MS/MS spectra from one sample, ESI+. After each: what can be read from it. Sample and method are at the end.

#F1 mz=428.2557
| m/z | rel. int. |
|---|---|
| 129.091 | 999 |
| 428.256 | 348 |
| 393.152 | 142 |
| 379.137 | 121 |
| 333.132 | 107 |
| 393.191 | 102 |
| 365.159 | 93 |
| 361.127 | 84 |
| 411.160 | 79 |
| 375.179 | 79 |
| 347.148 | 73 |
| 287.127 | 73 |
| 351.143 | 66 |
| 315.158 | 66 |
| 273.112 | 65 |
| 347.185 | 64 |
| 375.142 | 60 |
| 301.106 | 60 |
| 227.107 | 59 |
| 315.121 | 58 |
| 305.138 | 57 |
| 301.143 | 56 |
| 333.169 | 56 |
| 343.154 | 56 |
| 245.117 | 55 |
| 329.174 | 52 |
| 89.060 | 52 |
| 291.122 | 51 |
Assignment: Fragments with one fitting formula: 129.091 C7H13O2+, 89.060 C4H9O2+. Observed at 6.5 min.

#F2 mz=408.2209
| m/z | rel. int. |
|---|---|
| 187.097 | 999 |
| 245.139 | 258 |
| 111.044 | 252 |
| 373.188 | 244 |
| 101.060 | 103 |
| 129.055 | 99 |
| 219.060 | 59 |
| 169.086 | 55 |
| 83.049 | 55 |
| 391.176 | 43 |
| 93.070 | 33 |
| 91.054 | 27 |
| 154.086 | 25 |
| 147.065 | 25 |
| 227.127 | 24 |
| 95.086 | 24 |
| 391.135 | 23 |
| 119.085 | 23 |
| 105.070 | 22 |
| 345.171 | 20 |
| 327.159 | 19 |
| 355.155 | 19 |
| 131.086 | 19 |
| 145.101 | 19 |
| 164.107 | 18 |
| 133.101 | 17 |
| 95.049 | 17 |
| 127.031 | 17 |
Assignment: Fragments with one fitting formula: 169.086 C9H13O3+, 129.055 C6H9O3+, 111.044 C6H7O2+, 101.060 C5H9O2+, 83.049 C5H7O+. Observed at 6.6 min.

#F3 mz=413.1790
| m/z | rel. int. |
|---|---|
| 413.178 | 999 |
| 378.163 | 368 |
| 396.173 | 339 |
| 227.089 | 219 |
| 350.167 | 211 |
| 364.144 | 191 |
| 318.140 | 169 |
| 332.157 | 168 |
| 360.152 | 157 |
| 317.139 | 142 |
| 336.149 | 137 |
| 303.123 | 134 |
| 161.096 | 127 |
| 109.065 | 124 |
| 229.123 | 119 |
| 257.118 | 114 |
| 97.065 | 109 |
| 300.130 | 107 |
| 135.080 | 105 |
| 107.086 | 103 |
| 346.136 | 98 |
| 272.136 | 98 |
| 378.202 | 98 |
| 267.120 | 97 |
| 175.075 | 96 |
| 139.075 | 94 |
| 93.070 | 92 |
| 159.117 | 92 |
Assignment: Ion C18H30NaO9+, likely [M+Na]+ of C18H30O9; structure open. Class: Carboxylic acids and derivatives. This ion alone may not settle the call. Observed at 6.6 min.
Peaks:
  413.178 C18H30NaO9+ (precursor)
  317.139 C18H21O5+ (loss of H9NaO4)
  303.123 C17H19O5+
  267.120 C12H20NaO5+
  257.118 C16H17O3+
  229.123 C15H17O2+
  227.089 C9H16NaO5+
  175.075 C11H11O2+
  161.096 C11H13O+
  159.117 C12H15+
  139.075 C8H11O2+
  135.080 C9H11O+
  109.065 C7H9O+
  107.086 C8H11+
  97.065 C6H9O+
  93.070 C7H9+

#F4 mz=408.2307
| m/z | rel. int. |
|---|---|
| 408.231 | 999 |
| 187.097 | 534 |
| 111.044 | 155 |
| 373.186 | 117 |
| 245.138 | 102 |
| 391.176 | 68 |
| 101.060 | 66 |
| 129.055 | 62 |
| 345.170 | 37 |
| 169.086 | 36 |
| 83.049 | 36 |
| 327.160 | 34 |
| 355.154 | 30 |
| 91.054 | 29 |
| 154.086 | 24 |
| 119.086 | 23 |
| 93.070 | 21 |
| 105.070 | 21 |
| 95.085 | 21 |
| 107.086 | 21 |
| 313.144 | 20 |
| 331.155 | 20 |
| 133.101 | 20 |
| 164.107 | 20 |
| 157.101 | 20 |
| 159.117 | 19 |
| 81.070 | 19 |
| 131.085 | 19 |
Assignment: Fragments with one fitting formula: 129.055 C6H9O3+, 111.044 C6H7O2+, 101.060 C5H9O2+, 91.054 C7H7+, 83.049 C5H7O+. Observed at 6.6 min.

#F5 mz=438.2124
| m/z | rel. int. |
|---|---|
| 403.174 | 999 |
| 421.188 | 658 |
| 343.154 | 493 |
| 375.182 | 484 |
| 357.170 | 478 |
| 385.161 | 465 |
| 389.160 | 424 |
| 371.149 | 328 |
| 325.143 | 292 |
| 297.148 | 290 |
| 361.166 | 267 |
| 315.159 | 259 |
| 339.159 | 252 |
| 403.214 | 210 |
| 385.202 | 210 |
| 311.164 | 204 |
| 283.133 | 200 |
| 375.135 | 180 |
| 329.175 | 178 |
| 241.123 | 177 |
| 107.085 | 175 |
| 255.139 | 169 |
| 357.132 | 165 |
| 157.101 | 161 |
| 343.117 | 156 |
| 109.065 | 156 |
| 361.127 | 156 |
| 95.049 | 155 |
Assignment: Ion C22H32NO8+, likely [M+NH4]+ of C22H28O8; structure open. Class: Prenol lipids. Observed at 6.7 min.
Peaks:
  389.160 C21H25O7+ (loss of CH7NO)
  371.149 C21H23O6+ (loss of CH9NO2)
  357.170 C21H25O5+ (loss of CH7NO3)
  343.154 C20H23O5+ (loss of C2H9NO3)
  343.117 C19H19O6+ (loss of C3H13NO2)
  339.159 C21H23O4+ (loss of CH9NO4)
  329.175 C20H25O4+
  325.143 C20H21O4+
  315.159 C19H23O4+
  311.164 C20H23O3+
  297.148 C19H21O3+
  255.139 C17H19O2+
  241.123 C16H17O2+
  157.101 C12H13+
  109.065 C7H9O+
  107.085 C8H11+
  95.049 C6H7O+

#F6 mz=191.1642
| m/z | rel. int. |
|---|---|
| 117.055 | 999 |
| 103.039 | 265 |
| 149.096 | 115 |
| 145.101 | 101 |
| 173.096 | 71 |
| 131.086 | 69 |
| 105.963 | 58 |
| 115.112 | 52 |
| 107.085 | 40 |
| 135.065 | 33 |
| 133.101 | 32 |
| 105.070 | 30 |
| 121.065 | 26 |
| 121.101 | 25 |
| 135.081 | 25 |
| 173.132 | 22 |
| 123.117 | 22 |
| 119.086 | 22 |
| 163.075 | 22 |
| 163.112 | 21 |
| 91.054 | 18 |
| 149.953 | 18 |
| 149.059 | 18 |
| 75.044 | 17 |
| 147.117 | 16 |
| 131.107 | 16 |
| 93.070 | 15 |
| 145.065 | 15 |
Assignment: Tentative composition C10H23O3+. A better scan would help confirm this. Some main peaks are unassigned, so the spectrum may be mixed. Observed at 6.8 min.

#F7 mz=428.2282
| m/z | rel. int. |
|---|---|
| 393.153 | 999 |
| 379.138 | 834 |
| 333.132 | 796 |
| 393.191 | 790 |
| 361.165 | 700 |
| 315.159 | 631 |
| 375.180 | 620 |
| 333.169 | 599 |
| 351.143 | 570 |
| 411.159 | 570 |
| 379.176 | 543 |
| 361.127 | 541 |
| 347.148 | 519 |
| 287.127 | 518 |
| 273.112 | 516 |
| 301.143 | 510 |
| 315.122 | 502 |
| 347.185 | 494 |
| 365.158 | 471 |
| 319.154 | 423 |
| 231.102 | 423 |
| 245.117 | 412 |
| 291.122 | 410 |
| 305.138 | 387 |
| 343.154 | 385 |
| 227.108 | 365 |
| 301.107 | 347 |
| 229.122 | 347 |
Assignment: Ion C21H34NO8+, likely [M+NH4]+ of C21H30O8; structure open. Observed at 6.9 min.
Peaks:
  393.191 C21H29O7+ (loss of H2O + NH3)
  379.176 C20H27O7+ (loss of CH7NO)
  375.180 C21H27O6+ (loss of 2 H2O + NH3)
  361.165 C20H25O6+ (loss of CH9NO2)
  351.143 C18H23O7+ (loss of C3H11NO)
  347.185 C20H27O5+ (loss of CH7NO3)
  343.154 C20H23O5+ (loss of CH11NO3)
  333.169 C19H25O5+ (loss of C2H9NO3)
  319.154 C18H23O5+
  315.159 C19H23O4+
  301.143 C18H21O4+
  231.102 C14H15O3+
  229.122 C15H17O2+
  227.108 C15H15O2+

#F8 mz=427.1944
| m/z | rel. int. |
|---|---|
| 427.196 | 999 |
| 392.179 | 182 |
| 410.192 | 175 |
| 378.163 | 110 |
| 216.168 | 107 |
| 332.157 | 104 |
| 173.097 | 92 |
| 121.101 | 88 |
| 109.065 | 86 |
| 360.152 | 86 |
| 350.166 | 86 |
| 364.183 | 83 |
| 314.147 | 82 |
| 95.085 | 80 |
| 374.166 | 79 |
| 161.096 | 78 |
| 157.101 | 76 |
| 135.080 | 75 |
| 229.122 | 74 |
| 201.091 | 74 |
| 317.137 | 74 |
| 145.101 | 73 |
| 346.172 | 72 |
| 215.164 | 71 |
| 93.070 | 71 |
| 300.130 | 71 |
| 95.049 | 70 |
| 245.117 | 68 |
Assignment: Ion C19H32NaO9+, likely [M+Na]+ of C19H32O9; structure open. This ion alone may not settle the call. Observed at 7.0 min.
Peaks:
  427.196 C19H32NaO9+ (precursor)
  410.192 C19H31NaO8+•
  229.122 C15H17O2+
  215.164 C12H23O3+
  201.091 C13H13O2+
  173.097 C12H13O+
  161.096 C11H13O+
  157.101 C12H13+
  145.101 C11H13+
  135.080 C9H11O+
  121.101 C9H13+
  109.065 C7H9O+
  95.085 C7H11+
  95.049 C6H7O+
  93.070 C7H9+

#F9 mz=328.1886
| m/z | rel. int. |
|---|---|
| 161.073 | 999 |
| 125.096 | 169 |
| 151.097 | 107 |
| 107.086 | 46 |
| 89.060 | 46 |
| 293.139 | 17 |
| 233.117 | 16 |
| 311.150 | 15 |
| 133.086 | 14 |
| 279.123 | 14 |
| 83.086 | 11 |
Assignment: Formula candidates: C13H31NO6P+ (100% of fragment height). Fragments with one fitting formula: 151.097 C6H15O4+, 125.096 C8H13O+. Observed at 7.0 min.

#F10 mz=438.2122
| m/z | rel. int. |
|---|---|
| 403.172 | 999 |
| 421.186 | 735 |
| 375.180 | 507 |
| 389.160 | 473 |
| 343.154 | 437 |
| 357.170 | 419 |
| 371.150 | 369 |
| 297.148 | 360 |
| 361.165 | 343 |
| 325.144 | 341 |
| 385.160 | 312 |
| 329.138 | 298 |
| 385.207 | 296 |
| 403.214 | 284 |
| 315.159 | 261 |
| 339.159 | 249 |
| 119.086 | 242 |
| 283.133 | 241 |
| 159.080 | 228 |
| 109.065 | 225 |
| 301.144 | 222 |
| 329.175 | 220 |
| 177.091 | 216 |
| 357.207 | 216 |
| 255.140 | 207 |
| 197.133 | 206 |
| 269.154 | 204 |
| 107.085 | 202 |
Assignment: Ion C22H32NO8+, likely [M+NH4]+ of C22H28O8; structure open. Observed at 7.1 min.
Peaks:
  421.186 C22H29O8+ (loss of NH3)
  389.160 C21H25O7+ (loss of CH7NO)
  375.180 C21H27O6+ (loss of CH5NO2)
  371.150 C21H23O6+ (loss of CH9NO2)
  361.165 C20H25O6+ (loss of C2H7NO2)
  357.170 C21H25O5+ (loss of CH7NO3)
  343.154 C20H23O5+ (loss of C2H9NO3)
  339.159 C21H23O4+ (loss of CH9NO4)
  329.175 C20H25O4+
  329.138 C19H21O5+
  325.144 C20H21O4+
  315.159 C19H23O4+
  301.144 C18H21O4+
  297.148 C19H21O3+
  269.154 C18H21O2+
  197.133 C15H17+
  177.091 C11H13O2+
  159.080 C11H11O+
  119.086 C9H11+
  109.065 C7H9O+
  107.085 C8H11+

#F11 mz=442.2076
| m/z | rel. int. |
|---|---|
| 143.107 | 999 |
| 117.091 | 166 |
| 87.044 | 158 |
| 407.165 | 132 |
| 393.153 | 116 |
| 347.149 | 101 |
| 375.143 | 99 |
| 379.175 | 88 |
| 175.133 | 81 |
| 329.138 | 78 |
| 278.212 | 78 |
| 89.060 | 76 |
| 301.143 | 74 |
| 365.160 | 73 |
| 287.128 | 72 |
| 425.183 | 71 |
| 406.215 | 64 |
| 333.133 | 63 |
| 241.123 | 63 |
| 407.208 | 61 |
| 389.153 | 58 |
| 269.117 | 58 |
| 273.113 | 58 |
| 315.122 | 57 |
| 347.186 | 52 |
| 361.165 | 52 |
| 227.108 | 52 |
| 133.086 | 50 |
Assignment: Tentative composition C21H32NO9+. Observed at 7.1 min.
Peaks:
  379.175 C20H27O7+ (loss of CH5NO2)
  375.143 C20H23O7+ (loss of CH9NO2)
  365.160 C19H25O7+ (loss of C2H7NO2)
  361.165 C20H25O6+ (loss of CH7NO3)
  347.186 C20H27O5+ (loss of CH5NO4)
  347.149 C19H23O6+ (loss of C2H9NO3)
  333.133 C18H21O6+
  329.138 C19H21O5+
  315.122 C18H19O5+
  301.143 C18H21O4+
  278.212 C17H28NO2+
  241.123 C16H17O2+
  175.133 C9H19O3+
  143.107 C8H15O2+
  133.086 C6H13O3+
  117.091 C6H13O2+
  89.060 C4H9O2+
  87.044 C4H7O2+

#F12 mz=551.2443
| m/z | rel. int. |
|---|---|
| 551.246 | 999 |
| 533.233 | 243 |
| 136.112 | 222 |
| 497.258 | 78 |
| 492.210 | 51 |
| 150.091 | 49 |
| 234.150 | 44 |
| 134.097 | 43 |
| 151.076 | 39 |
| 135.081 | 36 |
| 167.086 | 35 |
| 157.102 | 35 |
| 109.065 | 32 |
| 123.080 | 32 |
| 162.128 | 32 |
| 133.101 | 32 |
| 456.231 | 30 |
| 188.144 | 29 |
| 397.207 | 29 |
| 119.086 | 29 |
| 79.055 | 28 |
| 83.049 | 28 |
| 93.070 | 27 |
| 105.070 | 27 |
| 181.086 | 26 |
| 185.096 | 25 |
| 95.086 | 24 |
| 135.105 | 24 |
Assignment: Precursor loses H2O to 533.233. Fragments with one fitting formula: 167.086 C13H11+, 162.128 C11H16N+, 157.102 C12H13+, 151.076 C9H11O2+, 150.091 C9H12NO+, 136.112 C9H14N+, 135.081 C9H11O+, 134.097 C9H12N+, 133.101 C10H13+, 123.080 C8H11O+, 119.086 C9H11+, 109.065 C7H9O+, 105.070 C8H9+, 95.086 C7H11+, 93.070 C7H9+, 83.049 C5H7O+, 79.055 C6H7+. Observed at 7.1 min.

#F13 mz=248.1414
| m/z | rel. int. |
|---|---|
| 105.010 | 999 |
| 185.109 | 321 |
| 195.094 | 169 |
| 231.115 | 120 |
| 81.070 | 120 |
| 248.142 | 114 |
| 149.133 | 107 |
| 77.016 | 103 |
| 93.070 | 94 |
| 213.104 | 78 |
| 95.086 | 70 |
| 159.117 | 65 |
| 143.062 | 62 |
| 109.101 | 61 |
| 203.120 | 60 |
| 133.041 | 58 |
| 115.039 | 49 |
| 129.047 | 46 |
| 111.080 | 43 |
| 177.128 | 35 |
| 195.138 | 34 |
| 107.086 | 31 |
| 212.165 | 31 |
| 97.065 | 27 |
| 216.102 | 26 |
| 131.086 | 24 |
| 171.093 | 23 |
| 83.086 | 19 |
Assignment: Tentative composition C12H23ClNO2+. Observed at 7.2 min.
Peaks:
  248.142 C12H23ClNO2+ (precursor)
  231.115 C12H20ClO2+ (loss of NH3)
  213.104 C12H18ClO+ (loss of H2O + NH3)
  203.120 C11H20ClO+ (loss of CH3NO)
  195.094 C12H16Cl+ (loss of 2 H2O + NH3)
  185.109 C11H18Cl+ (loss of CH5NO2)
  149.133 C11H17+ (loss of CH6ClNO2)
  143.062 C8H12Cl+
  133.041 C6H10ClO+
  129.047 C7H10Cl+
  111.080 C7H11O+
  109.101 C8H13+
  105.010 C4H6ClO+
  95.086 C7H11+
  93.070 C7H9+
  81.070 C6H9+
  77.016 C3H6Cl+

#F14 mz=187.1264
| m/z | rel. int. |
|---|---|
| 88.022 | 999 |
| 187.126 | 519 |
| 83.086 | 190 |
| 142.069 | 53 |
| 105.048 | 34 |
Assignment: Likely 3-cyclohexyl-1,1-dimethylthiourea, CN(C)C(=S)NC1CCCCC1 (C9H18N2S, [M+H]+). Observed at 7.2 min.
Peaks:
  187.126 C9H19N2S+ (precursor)
  142.069 C7H12NS+ (loss of C2H7N)
  88.022 C3H6NS+ (loss of C6H13N)
  83.086 C6H11+ from *C1CCCCC1
Structure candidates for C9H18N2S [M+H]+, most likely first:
  3-cyclohexyl-1,1-dimethylthiourea, CN(C)C(=S)NC1CCCCC1 0.76
  none of these 0.24

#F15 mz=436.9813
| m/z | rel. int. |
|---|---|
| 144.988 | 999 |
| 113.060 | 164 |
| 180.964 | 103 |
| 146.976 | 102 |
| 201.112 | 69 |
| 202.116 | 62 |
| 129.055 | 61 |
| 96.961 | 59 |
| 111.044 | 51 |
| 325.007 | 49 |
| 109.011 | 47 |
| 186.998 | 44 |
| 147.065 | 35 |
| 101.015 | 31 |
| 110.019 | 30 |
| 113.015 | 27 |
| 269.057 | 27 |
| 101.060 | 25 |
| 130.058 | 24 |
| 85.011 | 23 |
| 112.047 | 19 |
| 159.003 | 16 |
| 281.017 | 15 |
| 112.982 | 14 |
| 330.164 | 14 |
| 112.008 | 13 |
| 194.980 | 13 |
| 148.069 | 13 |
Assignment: Fragments with one fitting formula: 129.055 C6H9O3+, 113.060 C6H9O2+, 111.044 C6H7O2+. Observed at 7.2 min.

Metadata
Source given for the study: Ocean Environmental Samples
Instrument: Q Exactive
Method: Q Exactive LC-MS
Data set: 220420 PlumesBlooms EnvMetabOrbi
MassIVE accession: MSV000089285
